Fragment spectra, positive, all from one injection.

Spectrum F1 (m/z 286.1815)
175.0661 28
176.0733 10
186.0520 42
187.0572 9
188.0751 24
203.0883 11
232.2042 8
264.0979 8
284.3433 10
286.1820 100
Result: Tentative composition C18H24NO2+. A better scan would help confirm this. Some main peaks are unassigned, so the spectrum may be mixed. Observed at 8.4 min.

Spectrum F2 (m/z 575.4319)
351.1783 4 C17H28NaO6+
352.1915 1
463.3018 27 C25H44NaO6+
464.3065 6
465.3106 2
575.4297 100 precursor
Result: Likely formula C33H60O6 ([M+Na]+, ion C33H60NaO6+). Observed at 8.1 min.
Possible structures for C33H60O6 [M+Na]+ (probability): 30% tris(2-ethylhexyl) cyclohexane-1,2,4-tricarboxylate, CCCCC(CC)COC(=O)C1CCC(C(=O)OCC(CC)CCCC)C(C(=O)OCC(CC)CCCC)C1 | 10% tris(2-ethylhexyl) cyclohexane-1,3,5-tricarboxylate, CCCCC(CC)COC(=O)C1CC(C(=O)OCC(CC)CCCC)CC(C(=O)OCC(CC)CCCC)C1 | 4% tris(2-ethylhexyl) cyclohexane-1,2,3-tricarboxylate, CCCCC(CC)COC(=O)C1CCCC(C(=O)OCC(CC)CCCC)C1C(=O)OCC(CC)CCCC | 3% tris(6-methylheptyl) cyclohexane-1,2,4-tricarboxylate, CC(C)CCCCCOC(=O)C1CCC(C(=O)OCCCCCC(C)C)C(C(=O)OCCCCCC(C)C)C1 | 53% not listed

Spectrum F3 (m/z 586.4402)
281.1765 9
306.1239 10 C16H21NO3P+
362.1832 20
363.1940 17
418.2534 44 C24H37NO3P+
419.2608 14
474.3112 100 C28H45NO3P+
475.3193 15
530.3705 22 C32H53NO3P+ loss of C4H8
531.3835 12
Result: Likely formula C36H60NO3P ([M+H]+, ion C36H61NO3P+). Observed at 8.2 min.
Possible structures for C36H60NO3P [M+H]+ (probability): 11% CCCCN(CCCC)P(=O)(Oc1ccc(C(C)(C)C)cc1C(C)(C)C)Oc1ccc(C(C)(C)C)cc1C(C)(C)C (in silico) | 3% CC(C)(C)c1cc(C(C)(C)C)c(OP(N)(=O)Oc2c(C(C)(C)C)cc(C(C)(C)C)cc2C(C)(C)C)c(C(C)(C)C)c1 (in silico) | 86% not listed

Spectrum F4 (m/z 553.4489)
109.0676 13
153.0549 12 C8H9O3+
156.0730 4
181.0493 100 C9H9O4+
199.0622 6 C9H11O5+
298.3448 8
299.3415 5
323.9228 4
550.6259 48
551.6339 17
Result: Tentative composition C33H61O6+. A better scan would help confirm this. Observed at 8.1 min.

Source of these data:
Organism or sample type: Pseudomonas aeruginosa
MS platform: microTOF LC
Preparation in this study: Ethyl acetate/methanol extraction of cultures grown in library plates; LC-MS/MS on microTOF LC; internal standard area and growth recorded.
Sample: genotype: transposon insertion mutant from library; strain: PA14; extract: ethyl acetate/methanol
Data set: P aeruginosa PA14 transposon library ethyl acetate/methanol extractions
